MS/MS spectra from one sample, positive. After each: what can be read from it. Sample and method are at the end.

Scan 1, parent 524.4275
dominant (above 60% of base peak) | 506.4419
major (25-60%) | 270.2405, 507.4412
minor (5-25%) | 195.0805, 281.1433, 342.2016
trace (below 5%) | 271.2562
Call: Composition C31H58NO5+; not identified further. This scan alone may not settle the call. Retention time: 26.0 min.

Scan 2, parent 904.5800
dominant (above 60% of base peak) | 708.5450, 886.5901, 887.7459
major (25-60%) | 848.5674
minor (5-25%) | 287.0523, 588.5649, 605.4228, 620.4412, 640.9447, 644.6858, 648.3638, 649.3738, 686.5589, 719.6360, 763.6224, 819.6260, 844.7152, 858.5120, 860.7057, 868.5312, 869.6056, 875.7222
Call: Tentative composition C47H85NO13P+. What was isolated is the M+2 isotope of that ion. Retention time: 25.7 min.

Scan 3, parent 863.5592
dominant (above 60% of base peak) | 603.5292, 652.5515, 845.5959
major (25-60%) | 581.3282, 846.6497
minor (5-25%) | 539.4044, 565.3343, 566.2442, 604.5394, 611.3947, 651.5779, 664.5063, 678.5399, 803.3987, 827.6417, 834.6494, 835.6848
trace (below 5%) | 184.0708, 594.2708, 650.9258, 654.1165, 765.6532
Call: Tentative composition C45H84O13P+. Retention time: 26.1 min.
Peaks: m/z 539.4044 C28H60O7P+ | m/z 565.3343 C24H54O12P+ | m/z 581.3282 C24H54O13P+ | m/z 603.5292 C39H71O4+ | m/z 651.5779 C41H80O3P+ | m/z 678.5399 C41H74O7+•

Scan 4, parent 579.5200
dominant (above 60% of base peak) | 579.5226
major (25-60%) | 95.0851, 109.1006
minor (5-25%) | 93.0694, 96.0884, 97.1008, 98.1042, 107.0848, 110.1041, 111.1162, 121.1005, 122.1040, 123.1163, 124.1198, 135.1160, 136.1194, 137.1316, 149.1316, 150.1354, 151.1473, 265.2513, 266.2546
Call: Low-mass fragments fit 151.1473 C11H19+, 149.1316 C11H17+, 137.1316 C10H17+, 135.1160 C10H15+, 123.1163 C9H15+, 121.1005 C9H13+, 111.1162 C8H15+, 109.1006 C8H13+, 107.0848 C8H11+, 97.1008 C7H13+, 95.0851 C7H11+, 93.0694 C7H9+. No formula scored well. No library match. Retention time: 26.1 min.

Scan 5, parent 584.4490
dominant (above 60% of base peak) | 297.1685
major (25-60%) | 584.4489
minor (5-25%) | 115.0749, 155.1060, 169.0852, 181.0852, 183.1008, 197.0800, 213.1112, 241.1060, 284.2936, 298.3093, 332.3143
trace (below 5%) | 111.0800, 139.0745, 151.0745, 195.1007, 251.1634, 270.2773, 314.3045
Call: Tentative composition C33H62NO7+. Retention time: 25.8 min.
Peaks: m/z 115.0749 C6H11O2+ | m/z 155.1060 C9H15O2+ | m/z 169.0852 C9H13O3+ | m/z 181.0852 C10H13O3+ | m/z 183.1008 C10H15O3+ | m/z 197.0800 C10H13O4+ | m/z 213.1112 C11H17O4+ | m/z 241.1060 C12H17O5+ | m/z 251.1634 C15H23O3+ | m/z 284.2936 C18H38NO+ | m/z 297.1685 C16H25O5+ | m/z 298.3093 C19H40NO+ | m/z 332.3143 C19H42NO3+ | m/z 584.4489 C33H62NO7+ (precursor)

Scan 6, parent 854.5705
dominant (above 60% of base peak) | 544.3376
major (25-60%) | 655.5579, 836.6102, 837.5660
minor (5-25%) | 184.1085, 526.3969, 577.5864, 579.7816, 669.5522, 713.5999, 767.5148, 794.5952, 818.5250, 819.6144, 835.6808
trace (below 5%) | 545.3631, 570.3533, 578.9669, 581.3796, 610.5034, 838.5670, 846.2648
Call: Tentative composition C43H85NO13P+. This scan alone may not settle the call. Retention time: 25.8 min.

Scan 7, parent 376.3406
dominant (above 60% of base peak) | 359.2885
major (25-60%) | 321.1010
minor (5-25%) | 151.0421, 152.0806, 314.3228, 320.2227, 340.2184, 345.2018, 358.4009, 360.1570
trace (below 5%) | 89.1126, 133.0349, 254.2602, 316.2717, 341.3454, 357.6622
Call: Tentative composition C21H46NO4+. This scan alone may not settle the call. Much of the strong signal is not assigned to this ion. Retention time: 25.9 min.

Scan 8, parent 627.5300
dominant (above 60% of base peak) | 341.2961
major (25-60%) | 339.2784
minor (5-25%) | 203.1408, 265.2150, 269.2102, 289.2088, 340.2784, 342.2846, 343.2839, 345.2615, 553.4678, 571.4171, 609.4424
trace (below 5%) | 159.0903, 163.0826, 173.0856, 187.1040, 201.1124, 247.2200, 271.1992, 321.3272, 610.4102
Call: Composition C41H71O4+; not identified further. This scan alone may not settle the call. Much of the strong signal is not assigned to this ion. Retention time: 25.6 min.

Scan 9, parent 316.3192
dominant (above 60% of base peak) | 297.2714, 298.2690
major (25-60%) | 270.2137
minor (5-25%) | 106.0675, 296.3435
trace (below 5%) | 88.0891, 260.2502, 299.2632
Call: Composition C19H42NO2+; not identified further. This scan alone may not settle the call. Retention time: 25.8 min.

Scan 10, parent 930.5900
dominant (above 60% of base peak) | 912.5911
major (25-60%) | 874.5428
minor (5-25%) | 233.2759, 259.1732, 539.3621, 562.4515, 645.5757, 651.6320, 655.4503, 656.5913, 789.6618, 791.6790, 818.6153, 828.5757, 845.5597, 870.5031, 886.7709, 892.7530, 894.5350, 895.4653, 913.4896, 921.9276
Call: Tentative composition C52H84NO13+. Retention time: 26.1 min.

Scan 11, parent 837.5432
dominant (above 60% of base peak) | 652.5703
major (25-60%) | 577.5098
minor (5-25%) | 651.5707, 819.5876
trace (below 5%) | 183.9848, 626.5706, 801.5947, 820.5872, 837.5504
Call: Tentative composition C43H82O13P+. This ion alone may not settle the call. Retention time: 25.9 min.

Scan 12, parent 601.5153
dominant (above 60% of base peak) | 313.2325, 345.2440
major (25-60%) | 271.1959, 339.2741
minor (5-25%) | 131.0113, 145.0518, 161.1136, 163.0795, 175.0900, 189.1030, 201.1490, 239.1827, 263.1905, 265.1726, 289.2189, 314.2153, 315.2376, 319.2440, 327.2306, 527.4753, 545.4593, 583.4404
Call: Tentative composition C39H69O4+. This scan alone may not settle the call. Much of the strong signal is not assigned to this ion. Retention time: 25.5 min.

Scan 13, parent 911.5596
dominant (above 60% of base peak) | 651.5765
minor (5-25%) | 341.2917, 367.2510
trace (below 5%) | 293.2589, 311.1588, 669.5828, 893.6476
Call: Tentative composition C49H84O13P+. This scan alone may not settle the call. Retention time: 26.0 min.

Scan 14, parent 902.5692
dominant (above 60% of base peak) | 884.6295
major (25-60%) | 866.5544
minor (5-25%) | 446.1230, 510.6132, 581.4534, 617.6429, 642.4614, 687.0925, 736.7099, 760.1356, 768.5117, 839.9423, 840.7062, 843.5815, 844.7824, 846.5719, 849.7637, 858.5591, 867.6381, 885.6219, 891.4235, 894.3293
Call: Tentative composition C47H85NO13P+. This scan alone may not settle the call. Much of the strong signal is not assigned to this ion. Retention time: 25.5 min.

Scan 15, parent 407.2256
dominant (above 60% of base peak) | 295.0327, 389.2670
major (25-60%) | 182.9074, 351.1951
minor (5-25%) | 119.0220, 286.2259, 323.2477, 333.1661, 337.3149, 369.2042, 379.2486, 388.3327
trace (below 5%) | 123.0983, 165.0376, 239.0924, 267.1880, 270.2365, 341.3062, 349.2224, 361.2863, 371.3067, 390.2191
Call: Tentative composition C20H39O4S2+. This scan alone may not settle the call. Much of the strong signal is not assigned to this ion. Retention time: 25.8 min.

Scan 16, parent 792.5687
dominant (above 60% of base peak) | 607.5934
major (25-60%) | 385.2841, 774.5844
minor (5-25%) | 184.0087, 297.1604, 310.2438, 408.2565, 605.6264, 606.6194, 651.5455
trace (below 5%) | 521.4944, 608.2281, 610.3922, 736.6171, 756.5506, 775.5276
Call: Tentative composition C42H83NO10P+. Retention time: 25.6 min.
Peaks: m/z 297.1604 C16H26O3P+ | m/z 385.2841 C22H42O3P+ | m/z 651.5455 C40H76O4P+

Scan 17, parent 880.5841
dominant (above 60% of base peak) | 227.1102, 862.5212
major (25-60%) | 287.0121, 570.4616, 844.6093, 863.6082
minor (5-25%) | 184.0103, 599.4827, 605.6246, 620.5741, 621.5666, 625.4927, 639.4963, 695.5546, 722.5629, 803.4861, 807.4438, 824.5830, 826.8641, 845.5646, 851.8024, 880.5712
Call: Tentative composition C45H87NO13P+. This scan alone may not settle the call. Much of the strong signal is not assigned to this ion. Retention time: 26.0 min.

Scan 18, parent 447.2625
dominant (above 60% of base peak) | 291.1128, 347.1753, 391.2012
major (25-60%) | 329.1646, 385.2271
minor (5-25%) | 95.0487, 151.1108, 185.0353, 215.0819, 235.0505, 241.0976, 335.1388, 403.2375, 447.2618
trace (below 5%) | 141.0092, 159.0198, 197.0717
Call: Tentative composition C26H40O4P+. Retention time: 26.1 min.
Peaks: m/z 95.0487 C6H7O+ | m/z 151.1108 C10H15O+ | m/z 159.0198 C6H8O3P+ | m/z 185.0353 C8H10O3P+ | m/z 215.0819 C10H16O3P+ | m/z 235.0505 C12H12O3P+ | m/z 241.0976 C12H18O3P+ | m/z 291.1128 C16H20O3P+ | m/z 335.1388 C18H24O4P+ | m/z 347.1753 C20H28O3P+ | m/z 391.2012 C22H32O4P+ loss of C4H8 | m/z 403.2375 C24H36O3P+ loss of C2H4O | m/z 447.2618 C26H40O4P+ (precursor)

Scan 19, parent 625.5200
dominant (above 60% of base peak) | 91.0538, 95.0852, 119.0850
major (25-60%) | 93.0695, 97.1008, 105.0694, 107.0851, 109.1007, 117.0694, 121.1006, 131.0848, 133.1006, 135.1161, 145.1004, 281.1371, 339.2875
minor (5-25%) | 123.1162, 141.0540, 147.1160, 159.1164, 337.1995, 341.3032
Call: Low-mass fragments fit 159.1164 C12H15+, 147.1160 C11H15+, 145.1004 C11H13+, 141.0540 C7H9O3+, 135.1161 C10H15+, 133.1006 C10H13+, 131.0848 C10H11+, 123.1162 C9H15+, 121.1006 C9H13+, 119.0850 C9H11+, 117.0694 C9H9+, 109.1007 C8H13+, 107.0851 C8H11+, 105.0694 C8H9+, 97.1008 C7H13+, 95.0852 C7H11+, 93.0695 C7H9+, 91.0538 C7H7+. Often a marker: 91.0538 (benzyl or tropylium); isomers are possible. No formula scored well. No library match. Retention time: 25.9 min.

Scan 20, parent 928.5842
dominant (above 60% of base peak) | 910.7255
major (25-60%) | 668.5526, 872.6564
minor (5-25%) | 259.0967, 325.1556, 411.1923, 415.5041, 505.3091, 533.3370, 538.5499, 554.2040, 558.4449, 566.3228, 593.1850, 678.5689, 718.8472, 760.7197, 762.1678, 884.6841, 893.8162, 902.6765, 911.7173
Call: Tentative composition C49H87NO13P+. This scan alone may not settle the call. Much of the strong signal is not assigned to this ion. Retention time: 26.0 min.

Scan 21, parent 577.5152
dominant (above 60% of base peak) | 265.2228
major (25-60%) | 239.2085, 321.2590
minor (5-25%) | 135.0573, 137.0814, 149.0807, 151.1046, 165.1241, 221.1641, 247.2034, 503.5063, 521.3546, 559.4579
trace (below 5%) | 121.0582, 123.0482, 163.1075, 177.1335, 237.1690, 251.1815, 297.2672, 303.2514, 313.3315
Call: Composition C37H69O4+; not identified further. This scan alone may not settle the call. Retention time: 25.8 min.

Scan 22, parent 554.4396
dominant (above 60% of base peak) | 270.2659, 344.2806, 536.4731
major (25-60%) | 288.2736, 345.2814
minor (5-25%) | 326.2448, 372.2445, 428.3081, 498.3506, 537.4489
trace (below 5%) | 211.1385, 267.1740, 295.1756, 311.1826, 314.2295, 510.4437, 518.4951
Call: Tentative composition C32H60NO6+. This scan alone may not settle the call. Retention time: 25.9 min.

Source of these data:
Organism: Homo sapiens
Instrument: LTQ Orbitrap Velos
Preparation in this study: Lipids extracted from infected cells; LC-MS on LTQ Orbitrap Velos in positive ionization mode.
Study design: Lipidomics of human 2B4 cells mock-infected or infected with icSARS-CoV or the icSARS-CoV delta ORF6 mutant at MOI 5. Cells were harvested over a time course from 0 to 72 h post-infection, with replicates per group.
Dose: MOI 5
Strain: 2B4
Time: 0 h post-infection
Method: lipidomics, positive ionization, LTQ Orbitrap Velos
Material: cells
Treatment: icSARS-CoV infection
Dataset: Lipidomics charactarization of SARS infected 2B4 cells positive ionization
